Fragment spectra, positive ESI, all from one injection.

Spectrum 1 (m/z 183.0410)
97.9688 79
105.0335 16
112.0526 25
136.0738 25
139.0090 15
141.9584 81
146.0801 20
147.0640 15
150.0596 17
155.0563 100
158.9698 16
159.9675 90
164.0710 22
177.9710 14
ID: Mass differences fit HCl to 147.0640. Formula: undetermined. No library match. Retention time: 33 s.

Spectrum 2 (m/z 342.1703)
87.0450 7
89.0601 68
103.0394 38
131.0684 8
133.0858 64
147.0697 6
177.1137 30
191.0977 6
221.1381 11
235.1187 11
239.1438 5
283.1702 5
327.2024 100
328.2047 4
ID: Small ions: 103.0394 C4H7O3+, 89.0601 C4H9O2+. Commonly read as 89.0601 (polyethylene glycol unit), though other structures fit. Formula: undetermined. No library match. Retention time: 144 s.

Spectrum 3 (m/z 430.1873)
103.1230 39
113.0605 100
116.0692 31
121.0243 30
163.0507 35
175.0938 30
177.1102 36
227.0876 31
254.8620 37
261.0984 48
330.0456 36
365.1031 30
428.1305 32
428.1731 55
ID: Small ions: 103.1230 C5H15N2+. Formula: undetermined. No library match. Retention time: 153 s.

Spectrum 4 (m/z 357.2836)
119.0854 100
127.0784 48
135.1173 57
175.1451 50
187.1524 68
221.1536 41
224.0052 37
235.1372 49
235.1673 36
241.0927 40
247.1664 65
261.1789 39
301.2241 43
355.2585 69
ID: Small ions: 135.1173 C10H15+, 119.0854 C9H11+. Formula: undetermined. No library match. Retention time: 257 s.

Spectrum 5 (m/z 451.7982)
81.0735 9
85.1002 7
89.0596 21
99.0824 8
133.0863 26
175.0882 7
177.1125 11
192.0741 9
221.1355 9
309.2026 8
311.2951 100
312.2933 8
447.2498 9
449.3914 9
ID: Small ions: 89.0596 C4H9O2+, 85.1002 C6H13+. Commonly read as 89.0596 (polyethylene glycol unit), though other structures fit. Formula: undetermined. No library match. Retention time: 481 s.

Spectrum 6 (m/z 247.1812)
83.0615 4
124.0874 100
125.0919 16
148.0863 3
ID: Candidate ion formulas, none certain: C15H23N2O+ (52% of fragment height). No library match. Retention time: 615 s.

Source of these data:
Source: Homo sapiens
Instrument: maXis impact HD
Study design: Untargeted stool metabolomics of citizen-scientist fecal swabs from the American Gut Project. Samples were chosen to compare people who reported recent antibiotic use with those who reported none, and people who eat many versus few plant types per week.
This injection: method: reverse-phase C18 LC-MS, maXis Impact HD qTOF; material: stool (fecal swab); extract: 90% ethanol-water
Study: American Gut Phase 1 - Metabolomics
